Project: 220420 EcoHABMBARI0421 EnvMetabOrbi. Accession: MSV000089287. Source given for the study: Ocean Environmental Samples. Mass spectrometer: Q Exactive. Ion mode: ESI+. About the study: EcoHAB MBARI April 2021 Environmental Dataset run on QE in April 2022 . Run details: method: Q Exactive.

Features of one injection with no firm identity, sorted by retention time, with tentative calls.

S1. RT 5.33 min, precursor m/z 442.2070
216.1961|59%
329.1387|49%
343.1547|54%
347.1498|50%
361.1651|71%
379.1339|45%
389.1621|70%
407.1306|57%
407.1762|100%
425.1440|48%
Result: Ion formula C21H32NO9+; adduct and structure open.

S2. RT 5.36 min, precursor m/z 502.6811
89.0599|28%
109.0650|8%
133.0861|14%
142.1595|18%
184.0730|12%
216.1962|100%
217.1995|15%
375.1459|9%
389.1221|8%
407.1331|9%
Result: By mass alone: 142.1595 C9H20N+, 133.0861 C6H13O3+, 109.0650 C7H9O+, 89.0599 C4H9O2+.

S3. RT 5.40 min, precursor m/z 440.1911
216.1960|55%
299.1281|34% C18H19O4+
345.1343|53% C19H21O6+ (C2H9NO3 lost)
359.1496|59% C20H23O6+ (CH7NO3 lost)
377.1601|44% C20H25O7+ (CH5NO2 lost)
387.1389|52%
387.1902|34% C18H29NO8+•
405.1523|100%
405.1945|33%
423.1662|67% C21H27O9+ (NH3 lost)
Result: Ion formula C21H30NO9+; adduct and structure open.

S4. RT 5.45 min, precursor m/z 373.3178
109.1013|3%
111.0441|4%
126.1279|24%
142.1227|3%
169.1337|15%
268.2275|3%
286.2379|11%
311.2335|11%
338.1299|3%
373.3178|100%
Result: By mass alone: 169.1337 C9H17N2O+, 142.1227 C8H16NO+, 126.1279 C8H16N+, 111.0441 C6H7O2+, 109.1013 C8H13+. Tentative formulas, best first: C19H41N4O3+ 0.18.

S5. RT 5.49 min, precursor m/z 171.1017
83.0857|6% C6H11+ (C3H4O3 lost)
89.0711|14%
91.0543|8% C7H7+ (C2H8O3 lost)
93.0700|100% C7H9+ (C2H6O3 lost)
95.0856|10% C7H11+ (C2H4O3 lost)
100.1122|24%
111.0806|26% C7H11O+ (C2H4O2 lost)
121.0649|3%
139.0755|25% C8H11O2+ (CH4O lost)
142.1466|8%
Result: Likely formula C9H14O3 ([M+H]+, ion C9H15O3+).

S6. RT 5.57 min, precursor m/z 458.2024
299.1276|44% C18H19O4+
317.1387|55% C18H21O5+
345.1334|66% C19H21O6+
359.1491|45% C20H23O6+ (CH9NO4 lost)
363.1439|66% C19H23O7+ (C2H9NO3 lost)
377.1620|69%
391.1382|82% C20H23O8+ (CH9NO2 lost)
405.1501|69%
409.1504|62% C20H25O9+ (CH7NO lost)
423.1674|100%
Result: Likely formula C21H28O10 ([M+NH4]+, ion C21H32NO10+).

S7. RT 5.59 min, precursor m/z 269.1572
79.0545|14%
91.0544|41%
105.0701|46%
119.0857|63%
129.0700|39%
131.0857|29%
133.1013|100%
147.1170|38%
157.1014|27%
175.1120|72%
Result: Tentative formulas, best first: C15H25O2S+ 0.63. Under C15H25O2S+: fragment formulas: 175.1120 C12H15O+, 157.1014 C12H13+, 147.1170 C11H15+, 133.1013 C10H13+, 131.0857 C10H11+, 129.0700 C10H9+, 119.0857 C9H11+, 105.0701 C8H9+, 91.0544 C7H7+, 79.0545 C6H7+.

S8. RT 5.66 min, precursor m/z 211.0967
105.0337|53% C7H5O+
105.0700|76% C8H9+
123.0805|12% C8H11O+ (C3H4O3 lost)
133.0649|40% C9H9O+ (C2H6O3 lost)
135.0805|8% C9H11O+ (C2H4O3 lost)
149.0599|100% C9H9O2+ (C2H6O2 lost)
151.0756|18% C9H11O2+ (C2H4O2 lost)
161.0599|29% C10H9O2+ (CH6O2 lost)
165.0913|29% C10H13O2+ (CH2O2 lost)
179.0703|7% C10H11O3+ (CH4O lost)
Result: Tentatively 2-(2-Hydroxyethoxy)ethyl benzoate, O=C(OCCOCCO)c1ccccc1 (C11H14O4, [M+H]+). Likely class: Benzene and substituted derivatives.
Ranked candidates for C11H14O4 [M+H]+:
2-(2-Hydroxyethoxy)ethyl benzoate, O=C(OCCOCCO)c1ccccc1 52%
none of these 48%

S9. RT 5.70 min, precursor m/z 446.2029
291.1230|57%
301.1077|55% C17H17O5+
319.1178|61% C17H19O6+
333.1333|72% C18H21O6+
351.1451|68% C18H23O7+ (C2H9NO3 lost)
361.1285|64% C19H21O7+ (CH11NO3 lost)
365.1604|67% C19H25O7+ (CH7NO3 lost)
379.1391|100% C19H23O8+ (CH9NO2 lost)
393.1527|72%
411.1658|81% C20H27O9+ (H2O + NH3 lost)
Result: Likely formula C20H28O10 ([M+NH4]+, ion C20H32NO10+).

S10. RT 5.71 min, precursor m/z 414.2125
319.1175|70% C17H19O6+ (C3H13NO2 lost)
333.1331|55% C18H21O6+ (C2H11NO2 lost)
333.1703|59% C19H25O5+ (CH7NO3 lost)
347.1121|57%
351.1441|68% C18H23O7+ (C2H9NO lost)
361.1653|73% C20H25O6+ (2 H2O + NH3 lost)
365.1232|67%
379.1381|100%
379.1768|92% C20H27O7+ (H2O + NH3 lost)
397.1453|74%
Result: Likely formula C20H28O8 ([M+NH4]+, ion C20H32NO8+).

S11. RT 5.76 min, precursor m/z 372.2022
231.1020|45%
259.0970|46% C15H15O4+
277.1076|67% C15H17O5+ (C3H13NO2 lost)
305.1021|53%
309.1336|50% C16H21O6+ (C2H9NO lost)
319.1543|50% C18H23O5+ (2 H2O + NH3 lost)
323.1128|75%
337.1283|100%
337.1654|64% C18H25O6+ (H2O + NH3 lost)
355.1393|60%
Result: Likely formula C18H26O7 ([M+NH4]+, ion C18H30NO7+).

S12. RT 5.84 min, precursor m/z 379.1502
217.0997|6%
241.0968|10% C14H13N2O2+
245.0916|5% C13H13N2O3+
249.1240|5% C13H17N2O3+
259.1087|14% C14H15N2O3+
273.1241|16% C15H17N2O3+
291.1342|44% C15H19N2O4+ (C3H4O3 lost)
319.1282|9% C16H19N2O5+ (C2H4O2 lost)
351.1556|22% C17H23N2O6+ (CO lost)
379.1490|100% C18H23N2O7+ precursor
Result: Best ion formula, uncertain: C18H23N2O7+.

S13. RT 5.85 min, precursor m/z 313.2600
81.0701|11% C6H9+
95.0857|11% C7H11+
123.0805|13% C8H11O+
152.1437|15% C10H18N+
170.1541|12% C10H20NO+
212.1760|31% C11H22N3O+
253.2278|10% C15H29N2O+ (CH4N2O lost)
254.2117|12% C15H28NO2+ (CH5N3 lost)
296.2340|12% C16H30N3O2+ (NH3 lost)
313.2603|100% C16H33N4O2+ precursor
Result: Likely formula C16H32N4O2 ([M+H]+, ion C16H33N4O2+). A better scan would help confirm this.

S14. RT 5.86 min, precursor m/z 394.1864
301.1071|24% C17H17O5+ (C3H11NO2 lost)
301.1440|32% C18H21O4+ (C2H7NO3 lost)
315.1593|52% C19H23O4+ (CH5NO3 lost)
333.1330|28% C18H21O6+ (C2H7NO lost)
333.1707|37% C19H25O5+ (CH3NO2 lost)
343.1544|46%
361.1273|38%
361.1653|100%
379.1376|41%
379.1767|77%
Result: Best ion formula, uncertain: C20H28NO7+.

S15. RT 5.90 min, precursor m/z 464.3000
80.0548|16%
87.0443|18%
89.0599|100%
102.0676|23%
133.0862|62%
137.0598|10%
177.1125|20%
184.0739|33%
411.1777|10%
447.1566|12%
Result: By mass alone: 137.0598 C8H9O2+, 133.0862 C6H13O3+, 89.0599 C4H9O2+, 87.0443 C4H7O2+.

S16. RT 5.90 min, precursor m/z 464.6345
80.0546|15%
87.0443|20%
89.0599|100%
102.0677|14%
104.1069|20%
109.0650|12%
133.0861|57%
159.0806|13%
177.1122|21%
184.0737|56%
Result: By mass alone: 133.0861 C6H13O3+, 109.0650 C7H9O+, 104.1069 C5H14NO+, 89.0599 C4H9O2+, 87.0443 C4H7O2+.

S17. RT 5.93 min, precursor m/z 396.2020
303.1231|48% C17H19O5+ (C3H11NO2 lost)
317.1387|51% C18H21O5+ (C2H9NO2 lost)
331.1181|38%
335.1490|49% C18H23O6+ (C2H7NO lost)
345.1329|36%
345.1707|36%
349.1283|44%
363.1438|100%
363.1819|52%
381.1542|77%
Result: Likely formula C20H26O7 ([M+NH4]+, ion C20H30NO7+).

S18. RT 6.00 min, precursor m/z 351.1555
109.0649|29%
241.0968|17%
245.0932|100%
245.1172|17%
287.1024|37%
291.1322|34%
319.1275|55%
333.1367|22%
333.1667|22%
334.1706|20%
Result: By mass alone: 109.0649 C7H9O+.

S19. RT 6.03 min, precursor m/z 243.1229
105.0700|11% C8H9+
109.0649|16% C7H9O+
137.0599|100% C8H9O2+
151.0756|16% C9H11O2+ (C3H8O3 lost)
165.0913|18% C10H13O2+ (C2H6O3 lost)
169.0861|26% C9H13O3+ (C3H6O2 lost)
179.0704|12% C10H11O3+ (C2H8O2 lost)
180.1747|16%
211.0968|35% C11H15O4+ (CH4O lost)
226.1804|79%
Result: Likely formula C12H18O5 ([M+H]+, ion C12H19O5+).

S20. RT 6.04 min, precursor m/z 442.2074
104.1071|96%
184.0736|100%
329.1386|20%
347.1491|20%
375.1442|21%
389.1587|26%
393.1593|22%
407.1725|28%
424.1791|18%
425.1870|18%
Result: By mass alone: 104.1071 C5H14NO+. Tentative formulas, best first: C21H32NO9+ 0.37.

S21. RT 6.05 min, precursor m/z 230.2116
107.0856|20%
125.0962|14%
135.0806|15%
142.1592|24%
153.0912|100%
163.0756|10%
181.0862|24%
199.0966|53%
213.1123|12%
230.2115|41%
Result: By mass alone: 142.1592 C9H20N+.

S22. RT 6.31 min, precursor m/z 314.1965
159.0807|7% C11H11O+
177.0913|26%
191.1069|29%
205.0862|35%
209.1176|14% C12H17O3+
219.1018|6% C13H15O3+ (C3H13NO2 lost)
237.1125|100% C13H17O4+ (C3H11NO lost)
269.1388|24% C14H21O5+ (C2H7N lost)
279.1229|6%
297.1337|5%
Result: Likely formula C16H24O5 ([M+NH4]+, ion C16H28NO5+).

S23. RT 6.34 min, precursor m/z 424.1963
329.1389|61% C19H21O5+ (C2H9NO3 lost)
343.1546|50% C20H23O5+ (CH7NO3 lost)
347.1518|38%
357.1339|41% C20H21O6+ (CH9NO2 lost)
361.1649|61% C20H25O6+ (CH5NO2 lost)
371.1464|38%
375.1442|52% C20H23O7+ (CH7NO lost)
389.1561|87%
389.1980|45%
407.1690|100%
Result: Ion formula C21H30NO8+; adduct and structure open.

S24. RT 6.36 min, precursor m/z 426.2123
313.1440|57% C19H21O4+
331.1547|72% C19H23O5+ (C2H9NO3 lost)
345.1700|61% C20H25O5+ (CH7NO3 lost)
359.1492|54% C20H23O6+ (CH9NO2 lost)
363.1830|52%
373.1655|80% C21H25O6+ (2 H2O + NH3 lost)
377.1634|63%
391.1375|51%
391.1793|100%
409.1931|81%
Result: Likely formula C21H28O8 ([M+NH4]+, ion C21H32NO8+).

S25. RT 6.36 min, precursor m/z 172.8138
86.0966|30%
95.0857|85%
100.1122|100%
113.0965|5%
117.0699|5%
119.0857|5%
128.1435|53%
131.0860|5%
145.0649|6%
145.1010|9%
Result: Unknown.

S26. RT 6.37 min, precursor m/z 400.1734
93.0700|20% C7H9+
111.0807|18% C7H11O+
121.0650|42% C8H9O+
127.0391|26% C6H7O3+
129.0548|19% C6H9O3+
139.0755|100% C8H11O2+
171.1019|68% C9H15O3+
283.1179|49% C14H19O6+
315.1451|42% C16H22NNaO4+•
365.1600|21%
Result: Best ion formula, uncertain: C20H27NNaO6+. This ion alone may not settle the call.

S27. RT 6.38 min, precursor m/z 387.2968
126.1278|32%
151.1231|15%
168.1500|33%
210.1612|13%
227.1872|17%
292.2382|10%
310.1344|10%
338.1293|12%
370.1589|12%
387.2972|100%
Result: By mass alone: 168.1500 C9H18N3+, 151.1231 C9H15N2+, 126.1278 C8H16N+. Tentative formulas, best first: C19H39N4O4+ 0.10.

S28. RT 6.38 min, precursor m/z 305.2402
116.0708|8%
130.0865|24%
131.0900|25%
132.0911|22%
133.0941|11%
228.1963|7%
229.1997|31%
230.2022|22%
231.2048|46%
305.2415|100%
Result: No confident match or formula.

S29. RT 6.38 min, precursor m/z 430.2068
81.0338|69% C5H5O+
152.0569|18%
206.0676|100%
303.1230|14% C17H19O5+
317.1389|14% C18H21O5+
335.1490|20% C18H23O6+ (C2H9NO3 lost)
345.1335|12% C19H21O6+ (CH11NO3 lost)
363.1443|21% C19H23O7+ (CH9NO2 lost)
381.1575|19%
395.1731|18%
Result: Likely formula C20H28O9 ([M+NH4]+, ion C20H32NO9+). A better scan would help confirm this.

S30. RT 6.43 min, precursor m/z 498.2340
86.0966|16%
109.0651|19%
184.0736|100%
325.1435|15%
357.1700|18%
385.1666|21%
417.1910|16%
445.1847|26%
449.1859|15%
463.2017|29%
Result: By mass alone: 109.0651 C7H9O+, 86.0966 C5H12N+.
